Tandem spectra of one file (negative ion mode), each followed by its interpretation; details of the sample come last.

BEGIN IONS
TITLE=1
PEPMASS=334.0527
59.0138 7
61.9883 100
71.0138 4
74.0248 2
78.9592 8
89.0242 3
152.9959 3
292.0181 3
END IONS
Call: Ranked ion formulas (unconfirmed): C10H12N3O10- (score 0.66, explains 72%). Under C10H12N3O10-: fragments: 71.0138 C3H3O2-, 59.0138 C2H3O2-. CE 27.5.

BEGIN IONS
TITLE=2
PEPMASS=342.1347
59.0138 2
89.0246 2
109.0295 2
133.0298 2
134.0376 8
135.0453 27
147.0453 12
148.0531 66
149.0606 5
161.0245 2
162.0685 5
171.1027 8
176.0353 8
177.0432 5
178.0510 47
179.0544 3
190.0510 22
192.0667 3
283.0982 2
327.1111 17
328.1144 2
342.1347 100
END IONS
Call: Tentatively n-feruloyl-3-methoxytyramine, COc1cc(C=CC(=O)NCCc2ccc(O)c(OC)c2)ccc1O (C19H21NO5, [M-H]-). CE 27.5.
Structure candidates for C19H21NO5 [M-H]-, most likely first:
- n-feruloyl-3-methoxytyramine, COc1cc(C=CC(=O)NCCc2ccc(O)c(OC)c2)ccc1O (53%)
- COc1ccc(CCNC(=O)C=Cc2ccc(O)c(O)c2)cc1OC (6%)
- Feruloyl O-methyldopamine, COc1ccc(CCNC(=O)C=Cc2ccc(O)c(OC)c2)cc1O (4%)
- COc1ccc(C=CC(=O)NCCc2ccc(O)c(OC)c2)cc1O (3%)
- not listed (34%)
Peak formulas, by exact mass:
- 134.0376 C8H6O2-•
- 135.0453 C8H7O2-
- 147.0453 C9H7O2-
- 148.0531 C9H8O2-•
- 149.0606 C9H9O2-
- 171.1027 C9H15O3-
- 176.0353 C9H6NO3-
- 178.0510 C9H8NO3-
- 190.0510 C10H8NO3-
- 192.0667 C10H10NO3-
- 327.1111 C18H17NO5-•
- 342.1347 precursor

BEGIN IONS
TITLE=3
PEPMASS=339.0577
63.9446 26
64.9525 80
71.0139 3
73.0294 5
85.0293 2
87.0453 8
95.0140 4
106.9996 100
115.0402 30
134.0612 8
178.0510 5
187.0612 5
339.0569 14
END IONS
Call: By mass alone: 115.0402 C5H7O3-, 87.0453 C4H7O2-. Ranked ion formulas (unconfirmed): C12H19O7S2- (score 0.18, explains 85%). CE 27.5.

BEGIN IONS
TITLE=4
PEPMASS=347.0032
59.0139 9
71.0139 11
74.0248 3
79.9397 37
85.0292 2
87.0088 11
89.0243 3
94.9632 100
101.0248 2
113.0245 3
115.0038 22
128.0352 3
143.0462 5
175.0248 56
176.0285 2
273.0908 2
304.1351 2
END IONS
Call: By mass alone: 115.0038 C4H3O4-, 87.0088 C3H3O3-, 71.0139 C3H3O2-, 59.0139 C2H3O2-. CE 27.5.

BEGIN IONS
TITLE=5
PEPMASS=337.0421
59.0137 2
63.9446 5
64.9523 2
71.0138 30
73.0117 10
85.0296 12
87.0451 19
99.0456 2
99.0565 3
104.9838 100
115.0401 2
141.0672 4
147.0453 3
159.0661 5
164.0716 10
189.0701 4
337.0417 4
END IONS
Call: By mass alone: 87.0451 C4H7O2-, 85.0296 C4H5O2-, 71.0138 C3H3O2-. Ranked ion formulas (unconfirmed): C12H17O7S2- (score 0.28, explains 83%). CE 27.5.

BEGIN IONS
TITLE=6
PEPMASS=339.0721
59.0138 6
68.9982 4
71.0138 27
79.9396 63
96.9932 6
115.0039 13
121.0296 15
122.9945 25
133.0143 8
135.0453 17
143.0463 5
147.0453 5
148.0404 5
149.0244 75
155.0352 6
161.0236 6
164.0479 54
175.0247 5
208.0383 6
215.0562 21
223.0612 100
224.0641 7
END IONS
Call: Tentatively Sinapoyl malate, COc1cc(C=CC(=O)OC(CC(=O)O)C(=O)O)cc(OC)c1O (C15H16O9, [M-H]-). CE 27.5.
Structure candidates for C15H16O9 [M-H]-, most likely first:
- Sinapoyl malate, COc1cc(C=CC(=O)OC(CC(=O)O)C(=O)O)cc(OC)c1O (52%)
- sinapic acid (S)-malate ester, COc1cc(C=CC(=O)O)cc(OC)c1OC(=O)C(O)CC(=O)O (4%)
- COc1cc(C=CC(=O)OC(=O)C(O)CC(=O)O)cc(OC)c1O (4%)
- not listed (40%)
Peak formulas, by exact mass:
- 59.0138 C2H3O2-
- 68.9982 C3HO2-
- 71.0138 C3H3O2-
- 96.9932 C4HO3-
- 115.0039 C4H3O4-
- 121.0296 C7H5O2-
- 122.9945 C2H3O6-
- 133.0143 C4H5O5-
- 135.0453 C8H7O2-
- 147.0453 C9H7O2-
- 149.0244 C8H5O3-
- 155.0352 C7H7O4-
- 164.0479 C9H8O3-•
- 175.0247 C6H7O6-
- 215.0562 C9H11O6-
- 223.0612 C11H11O5-

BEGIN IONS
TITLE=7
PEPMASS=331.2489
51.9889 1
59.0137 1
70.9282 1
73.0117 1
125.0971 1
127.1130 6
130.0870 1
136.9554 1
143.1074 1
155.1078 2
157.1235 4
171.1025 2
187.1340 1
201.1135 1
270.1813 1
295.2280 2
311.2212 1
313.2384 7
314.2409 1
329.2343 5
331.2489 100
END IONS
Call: C18H35O5-; most likely C18H36O5 as [M-H]-. No structure assigned. CE 27.5.
Structure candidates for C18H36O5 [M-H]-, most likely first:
- Isophloionolic acid, O=C(O)CCCCCCCC(O)C(O)CCCCCCCCO (30%)
- 9,10,11-trihydroxyoctadecanoic acid, CCCCCCCC(O)C(O)C(O)CCCCCCCC(=O)O (19%)
- 9,10,13-trihydroxystearic acid, CCCCCC(O)CCC(O)C(O)CCCCCCCC(=O)O (3%)
- not listed (48%)
Peak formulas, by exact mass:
- 59.0137 C2H3O2-
- 125.0971 C8H13O-
- 127.1130 C8H15O-
- 143.1074 C8H15O2-
- 155.1078 C9H15O2-
- 157.1235 C9H17O2-
- 171.1025 C9H15O3-
- 187.1340 C10H19O3-
- 201.1135 C10H17O4-
- 295.2280 C18H31O3- (2 H2O lost)
- 313.2384 C18H33O4- (H2O lost)
- 331.2489 precursor

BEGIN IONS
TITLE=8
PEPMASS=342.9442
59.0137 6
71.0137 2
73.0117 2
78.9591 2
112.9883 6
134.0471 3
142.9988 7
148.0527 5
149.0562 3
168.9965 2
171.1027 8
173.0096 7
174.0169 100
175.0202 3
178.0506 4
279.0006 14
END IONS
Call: By mass alone: 59.0137 C2H3O2-. CE 27.5.

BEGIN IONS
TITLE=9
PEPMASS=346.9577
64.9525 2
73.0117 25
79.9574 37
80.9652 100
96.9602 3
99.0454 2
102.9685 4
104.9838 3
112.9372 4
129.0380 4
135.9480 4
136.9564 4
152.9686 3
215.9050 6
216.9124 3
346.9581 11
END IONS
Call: Likely inorganic or metal-containing ion. CE 27.5.

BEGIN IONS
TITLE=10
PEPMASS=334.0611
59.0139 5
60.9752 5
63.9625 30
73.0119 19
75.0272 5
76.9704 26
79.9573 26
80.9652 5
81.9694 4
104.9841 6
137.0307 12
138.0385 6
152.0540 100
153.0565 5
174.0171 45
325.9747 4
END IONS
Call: Ranked ion formulas (unconfirmed): C12H16NO8S- (score 0.27, explains 85%). CE 27.5.

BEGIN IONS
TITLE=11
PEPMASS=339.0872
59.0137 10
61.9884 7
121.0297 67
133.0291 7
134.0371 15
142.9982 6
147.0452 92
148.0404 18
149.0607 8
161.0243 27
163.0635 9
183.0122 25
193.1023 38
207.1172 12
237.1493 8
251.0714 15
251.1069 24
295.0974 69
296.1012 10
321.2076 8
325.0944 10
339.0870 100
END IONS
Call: C19H15O6-; most likely C19H16O6 as [M-H]-. No structure assigned. CE 27.5.
Peak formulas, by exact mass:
- 59.0137 C2H3O2-
- 121.0297 C7H5O2-
- 133.0291 C8H5O2-
- 134.0371 C8H6O2-•
- 142.9982 C5H3O5-
- 147.0452 C9H7O2-
- 149.0607 C9H9O2-
- 161.0243 C9H5O3-
- 193.1023 C15H13-
- 251.0714 C16H11O3- (C3H4O3 lost)
- 295.0974 C18H15O4- (CO2 lost)
- 339.0870 precursor

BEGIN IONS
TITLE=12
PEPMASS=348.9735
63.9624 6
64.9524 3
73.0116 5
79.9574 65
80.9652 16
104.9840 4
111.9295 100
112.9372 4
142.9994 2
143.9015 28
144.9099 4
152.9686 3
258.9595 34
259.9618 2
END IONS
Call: Likely inorganic or metal-containing ion. CE 27.5.

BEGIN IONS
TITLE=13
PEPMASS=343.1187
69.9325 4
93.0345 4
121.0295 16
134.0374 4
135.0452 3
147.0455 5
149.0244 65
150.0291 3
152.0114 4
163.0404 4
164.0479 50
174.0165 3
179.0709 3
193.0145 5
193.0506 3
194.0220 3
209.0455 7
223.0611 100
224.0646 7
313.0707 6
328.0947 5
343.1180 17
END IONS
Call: Likely COc1cc(C=CC(=O)OCCc2ccc(O)cc2)cc(OC)c1O (C19H20O6, [M-H]-). CE 27.5.
Structure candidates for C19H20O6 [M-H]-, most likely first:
- COc1cc(C=CC(=O)OCCc2ccc(O)cc2)cc(OC)c1O (79%)
- not listed (21%)
Peak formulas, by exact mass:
- 121.0295 C7H5O2-
- 147.0455 C9H7O2-
- 149.0244 C8H5O3-
- 163.0404 C9H7O3- coumarate
- 164.0479 C9H8O3-•
- 193.0145 C9H5O5-
- 209.0455 C10H9O5-
- 223.0611 C11H11O5- (*OC(=O)C=Cc1cc(OC)c(O)c(OC)c1)
- 343.1180 precursor

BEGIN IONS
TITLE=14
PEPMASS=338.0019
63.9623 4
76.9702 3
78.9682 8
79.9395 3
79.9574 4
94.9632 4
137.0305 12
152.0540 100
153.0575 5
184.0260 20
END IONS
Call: Ranked ion formulas (unconfirmed): C10H12NO8S2- (score 0.44, explains 89%). CE 27.5.

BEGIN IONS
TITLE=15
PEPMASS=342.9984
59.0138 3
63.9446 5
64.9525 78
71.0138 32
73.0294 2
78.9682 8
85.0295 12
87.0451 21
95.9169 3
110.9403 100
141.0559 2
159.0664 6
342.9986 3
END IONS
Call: By mass alone: 159.0664 C7H11O4-, 87.0451 C4H7O2-, 85.0295 C4H5O2-, 71.0138 C3H3O2-. CE 27.5.

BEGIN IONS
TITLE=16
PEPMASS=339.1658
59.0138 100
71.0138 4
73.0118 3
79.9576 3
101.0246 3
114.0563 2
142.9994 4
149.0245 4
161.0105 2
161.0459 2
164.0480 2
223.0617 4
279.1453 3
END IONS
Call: C14H27O9-; most likely C12H24O7 as [M+CH3COO]-. No structure assigned. CE 27.5.
Peak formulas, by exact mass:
- 59.0138 C2H3O2-
- 149.0245 C8H5O3-
- 223.0617 C11H11O5-

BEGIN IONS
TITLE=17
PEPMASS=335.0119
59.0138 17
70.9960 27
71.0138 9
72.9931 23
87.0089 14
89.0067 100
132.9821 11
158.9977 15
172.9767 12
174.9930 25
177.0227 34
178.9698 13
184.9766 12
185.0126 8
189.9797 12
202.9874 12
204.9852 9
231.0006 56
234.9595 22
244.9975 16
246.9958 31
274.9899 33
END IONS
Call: By mass alone: 87.0089 C3H3O3-, 72.9931 C2HO3-, 71.0138 C3H3O2-, 59.0138 C2H3O2-. CE 27.5.

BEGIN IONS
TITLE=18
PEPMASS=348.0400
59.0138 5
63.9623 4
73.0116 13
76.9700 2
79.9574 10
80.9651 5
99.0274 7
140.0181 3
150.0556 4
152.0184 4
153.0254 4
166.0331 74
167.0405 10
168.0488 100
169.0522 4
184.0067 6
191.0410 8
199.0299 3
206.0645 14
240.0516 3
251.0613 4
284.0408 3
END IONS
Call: Ranked ion formulas (unconfirmed): C12H14NO9S- (score 0.83, explains 75%). Top candidate: [M-H]- of C12H15NO9S. Under C12H14NO9S-: fragment formulas: 184.0067 C7H6NO3S-, 168.0488 C8H10NOS-, 166.0331 C8H8NOS-, 99.0274 C5H7S-, 80.9651 HO3S-, 73.0116 C3H5S-, 59.0138 C2H3O2-. CE 27.5.

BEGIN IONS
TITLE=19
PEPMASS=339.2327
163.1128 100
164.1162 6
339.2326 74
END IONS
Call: Likely 2,2`-Methylenebis(6-tert-butyl-p-cresol), Cc1cc(Cc2cc(C)cc(C(C)(C)C)c2O)c(O)c(C(C)(C)C)c1 (C23H32O2, [M-H]-). CE 27.5.
Structure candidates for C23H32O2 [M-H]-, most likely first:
- 2,2`-Methylenebis(6-tert-butyl-p-cresol), Cc1cc(Cc2cc(C)cc(C(C)(C)C)c2O)c(O)c(C(C)(C)C)c1 (88%)
- not listed (12%)
Peak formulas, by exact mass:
- 163.1128 C11H15O- (*c1cc(C)cc(C(C)(C)C)c1O)
- 339.2326 precursor

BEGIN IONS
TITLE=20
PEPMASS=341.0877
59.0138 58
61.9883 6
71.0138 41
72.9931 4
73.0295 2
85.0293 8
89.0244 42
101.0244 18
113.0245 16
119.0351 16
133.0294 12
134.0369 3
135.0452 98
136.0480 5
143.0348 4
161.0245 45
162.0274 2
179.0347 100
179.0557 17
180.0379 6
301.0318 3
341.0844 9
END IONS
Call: [M-H]- of C15H18O9; probably Caffeic acid 3-glucoside, O=C(O)C=Cc1ccc(O)c(OC2OC(CO)C(O)C(O)C2O)c1 or a near isomer. CE 27.5.
Structure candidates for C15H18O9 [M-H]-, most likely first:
- Glucocaffeic acid, O=C(O)C=Cc1ccc(OC2OC(CO)C(O)C(O)C2O)c(O)c1 (10%)
- Caffeic acid hexoside, O=C(C=Cc1ccc(O)c(O)c1)OC1OC(CO)C(O)C(O)C1O (10%)
- Caffeic acid 3-glucoside, O=C(O)C=Cc1ccc(O)c(OC2OC(CO)C(O)C(O)C2O)c1 (6%)
- not listed (74%)
Peak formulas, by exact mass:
- 59.0138 C2H3O2-
- 71.0138 C3H3O2-
- 85.0293 C4H5O2-
- 89.0244 C3H5O3-
- 101.0244 C4H5O3-
- 113.0245 C5H5O3-
- 119.0351 C4H7O4-
- 133.0294 C8H5O2-
- 135.0452 C8H7O2-
- 161.0245 C9H5O3-
- 179.0347 C9H7O4-
- 179.0557 C6H11O6-
- 341.0844 precursor

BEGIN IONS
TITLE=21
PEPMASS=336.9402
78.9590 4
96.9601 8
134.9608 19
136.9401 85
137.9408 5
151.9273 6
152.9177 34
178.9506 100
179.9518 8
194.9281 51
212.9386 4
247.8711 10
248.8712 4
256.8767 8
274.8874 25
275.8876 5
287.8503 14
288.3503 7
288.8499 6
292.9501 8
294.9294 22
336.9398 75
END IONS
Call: Likely inorganic or metal-containing ion. CE 27.5.

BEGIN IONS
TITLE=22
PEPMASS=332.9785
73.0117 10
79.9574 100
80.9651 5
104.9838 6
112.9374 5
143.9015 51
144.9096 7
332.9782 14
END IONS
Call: Likely inorganic or metal-containing ion. CE 27.5.

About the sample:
Organism listed for the study: Allium macrostemon
Mass spectrometer: Q Exactive
Title: Reference metabolome of Allium macrostemon, several tissues, redundant spectra removed
